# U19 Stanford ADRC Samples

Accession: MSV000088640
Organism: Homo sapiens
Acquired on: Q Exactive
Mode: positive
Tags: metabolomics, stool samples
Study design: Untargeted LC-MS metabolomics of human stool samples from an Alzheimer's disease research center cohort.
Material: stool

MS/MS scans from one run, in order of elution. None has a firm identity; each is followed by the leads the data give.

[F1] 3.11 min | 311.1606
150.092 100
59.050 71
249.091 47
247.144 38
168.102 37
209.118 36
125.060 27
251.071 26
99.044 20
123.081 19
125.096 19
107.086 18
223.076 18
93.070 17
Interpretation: Ion formula probably C15H23N2O5+. Estimated probability 0.57.
Annotated peaks: 247.144 = C14H19N2O2+ loss of CH2O2 + H2O | 209.118 = C12H17O3+ | 168.102 = C9H14NO2+ | 150.092 = C9H12NO+ | 125.096 = C8H13O+ | 125.060 = C7H9O2+ | 123.081 = C8H11O+ | 107.086 = C8H11+ | 99.044 = C5H7O2+ | 93.070 = C7H9+ | 59.050 = C3H7O+
Possible structures for C15H22N2O5 [M+H]+ (probability): 0.15 CNC(=O)N1C(=O)C(=C(C)OC(=O)C(C)OC)C2CCCC21 | 0.85 not listed

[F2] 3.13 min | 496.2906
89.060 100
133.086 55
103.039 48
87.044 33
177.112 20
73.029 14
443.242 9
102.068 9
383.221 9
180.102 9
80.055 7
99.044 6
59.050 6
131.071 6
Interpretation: Ion formula probably C26H42NO8+. Estimated probability 0.59.
Annotated peaks: 443.242 = C26H35O6+ loss of 2 H2O + NH3 | 383.221 = C24H31O4+ | 180.102 = C10H14NO2+ | 177.112 = C8H17O4+ | 133.086 = C6H13O3+ | 131.071 = C6H11O3+ | 103.039 = C4H7O3+ | 99.044 = C5H7O2+ | 89.060 = C4H9O2+ | 87.044 = C4H7O2+ | 73.029 = C3H5O2+ | 59.050 = C3H7O+

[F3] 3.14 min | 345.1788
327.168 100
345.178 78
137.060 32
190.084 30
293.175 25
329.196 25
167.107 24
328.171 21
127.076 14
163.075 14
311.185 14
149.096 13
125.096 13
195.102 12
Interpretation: Precursor loses H2O to 327.168. By mass alone: 149.096 C10H13O+, 127.076 C7H11O2+, 125.096 C8H13O+. Tentative formulas, best first: C17H26N2NaO4+ (84% of fragment height). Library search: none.

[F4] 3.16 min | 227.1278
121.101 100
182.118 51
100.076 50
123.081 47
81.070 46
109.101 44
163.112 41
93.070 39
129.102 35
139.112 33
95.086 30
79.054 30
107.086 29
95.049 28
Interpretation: Precursor loses CH2O2 + H2O to 163.112, C5H8O4 to 95.086, C6H10O4 to 81.070. By mass alone: 163.112 C11H15O+, 139.112 C9H15O+, 123.081 C8H11O+, 121.101 C9H13+, 109.101 C8H13+, 107.086 C8H11+, 95.086 C7H11+, 95.049 C6H7O+, 93.070 C7H9+, 81.070 C6H9+, 79.054 C6H7+. No formula scored well. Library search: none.

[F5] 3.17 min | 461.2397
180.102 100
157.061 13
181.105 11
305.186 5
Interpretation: By mass alone: 157.061 C6H9N2O3+. Tentative formulas, best first: C23H33N4O6+ (92% of fragment height). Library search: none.

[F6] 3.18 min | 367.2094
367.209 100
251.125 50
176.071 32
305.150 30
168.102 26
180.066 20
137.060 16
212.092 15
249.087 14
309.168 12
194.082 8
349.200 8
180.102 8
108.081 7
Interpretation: Ion formula probably C18H32NaO6+. A better scan would help confirm this.

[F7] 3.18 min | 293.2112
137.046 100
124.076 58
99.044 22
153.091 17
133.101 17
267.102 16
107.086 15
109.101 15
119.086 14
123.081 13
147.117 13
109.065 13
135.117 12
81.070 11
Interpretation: Ion C18H29O3+, likely [M+H]+ of C18H28O3; structure open. Estimated probability 0.79.
Annotated peaks: 153.091 = C9H13O2+ | 147.117 = C11H15+ | 135.117 = C10H15+ | 133.101 = C10H13+ | 123.081 = C8H11O+ | 119.086 = C9H11+ | 109.101 = C8H13+ | 109.065 = C7H9O+ | 107.086 = C8H11+ | 99.044 = C5H7O2+ | 81.070 = C6H9+

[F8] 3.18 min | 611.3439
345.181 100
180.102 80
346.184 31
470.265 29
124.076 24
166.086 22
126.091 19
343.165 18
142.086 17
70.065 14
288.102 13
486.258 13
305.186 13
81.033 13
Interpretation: Ion C33H47N4O7+, likely [M+H]+ of C33H46N4O7; structure open. Estimated probability 0.75.
Annotated peaks: 470.265 = C26H36N3O5+ | 345.181 = C19H25N2O4+ | 343.165 = C19H23N2O4+ | 305.186 = C17H25N2O3+ | 288.102 = C19H14NO2+ | 180.102 = C10H14NO2+ | 166.086 = C9H12NO2+ | 142.086 = C7H12NO2+ | 126.091 = C7H12NO+ | 124.076 = C7H10NO+ | 81.033 = C5H5O+ | 70.065 = C4H8N+

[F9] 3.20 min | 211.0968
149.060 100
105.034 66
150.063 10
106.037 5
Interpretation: Tentatively 2-(2-Hydroxyethoxy)ethyl benzoate, O=C(OCCOCCO)c1ccccc1 or a related isomer (C11H14O4, [M+H]+). Estimated probability 0.52.
Annotated peaks: 149.060 = C9H9O2+ loss of C2H6O2 | 105.034 = C7H5O+
Possible structures for C11H14O4 [M+H]+ (probability): 0.44 2-(2-Hydroxyethoxy)ethyl benzoate, O=C(OCCOCCO)c1ccccc1 | 0.56 not listed

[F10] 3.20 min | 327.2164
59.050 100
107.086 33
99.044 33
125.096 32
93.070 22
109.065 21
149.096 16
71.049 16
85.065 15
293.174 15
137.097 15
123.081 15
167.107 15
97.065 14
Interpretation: Ion C18H31O5+, likely [M+H]+ of C18H30O5; structure open. Estimated probability 0.84.
Annotated peaks: 293.174 = C17H25O4+ loss of CH6O | 167.107 = C10H15O2+ | 149.096 = C10H13O+ | 137.097 = C9H13O+ | 125.096 = C8H13O+ | 123.081 = C8H11O+ | 109.065 = C7H9O+ | 107.086 = C8H11+ | 99.044 = C5H7O2+ | 97.065 = C6H9O+ | 93.070 = C7H9+ | 85.065 = C5H9O+ | 71.049 = C4H7O+ | 59.050 = C3H7O+

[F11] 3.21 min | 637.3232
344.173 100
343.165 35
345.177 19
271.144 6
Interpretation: Ion formula probably C34H45N4O8+. Another ion of the same compound would help confirm this. Estimated probability 0.65.
Annotated peaks: 344.173 = C19H24N2O4+• | 343.165 = C19H23N2O4+ | 271.144 = C16H19N2O2+

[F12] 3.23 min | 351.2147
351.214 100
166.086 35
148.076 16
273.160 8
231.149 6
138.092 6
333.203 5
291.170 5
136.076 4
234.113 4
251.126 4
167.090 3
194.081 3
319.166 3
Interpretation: Ion formula probably C18H32NaO5+. A better scan would help confirm this.

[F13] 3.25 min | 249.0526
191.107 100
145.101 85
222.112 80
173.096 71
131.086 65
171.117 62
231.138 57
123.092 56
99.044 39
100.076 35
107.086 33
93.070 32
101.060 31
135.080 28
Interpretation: Ion formula probably C11H14KO4+. A better scan would help confirm this. Estimated probability 0.72.
Annotated peaks: 135.080 = C9H11O+ | 131.086 = C10H11+ | 107.086 = C8H11+ | 101.060 = C5H9O2+ | 99.044 = C5H7O2+ | 93.070 = C7H9+

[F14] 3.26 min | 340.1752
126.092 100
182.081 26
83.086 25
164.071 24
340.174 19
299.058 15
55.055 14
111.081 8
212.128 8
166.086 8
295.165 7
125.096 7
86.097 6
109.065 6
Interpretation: Ion formula probably C17H26NO6+. A better scan would help confirm this. Estimated probability 0.77.
Annotated peaks: 340.174 = C17H26NO6+ (precursor) | 212.128 = C11H18NO3+ | 182.081 = C9H12NO3+ | 166.086 = C9H12NO2+ | 164.071 = C9H10NO2+ | 126.092 = C7H12NO+ | 125.096 = C8H13O+ | 111.081 = C7H11O+ | 109.065 = C7H9O+ | 86.097 = C5H12N+ | 83.086 = C6H11+ | 55.055 = C4H7+
Possible structures for C17H25NO6 [M+H]+ (probability): 0.14 C=C(C)C(=O)CCC(C)OC(=O)C(=O)OC(C)CNC(=O)C(=C)C | 0.86 not listed

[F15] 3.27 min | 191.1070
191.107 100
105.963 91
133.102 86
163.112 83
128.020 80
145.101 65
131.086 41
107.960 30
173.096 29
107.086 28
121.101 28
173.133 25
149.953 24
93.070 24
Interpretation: Composition C12H15O2+; not identified further. Estimated probability 1.00.
Annotated peaks: 191.107 = C12H15O2+ (precursor) | 173.096 = C12H13O+ loss of H2O | 163.112 = C11H15O+ loss of CO | 145.101 = C11H13+ loss of CH2O2 | 133.102 = C10H13+ loss of C2H2O2 | 131.086 = C10H11+ loss of C2H4O2 | 121.101 = C9H13+ loss of C3H2O2 | 107.086 = C8H11+ loss of C4H4O2 | 93.070 = C7H9+ loss of C5H6O2
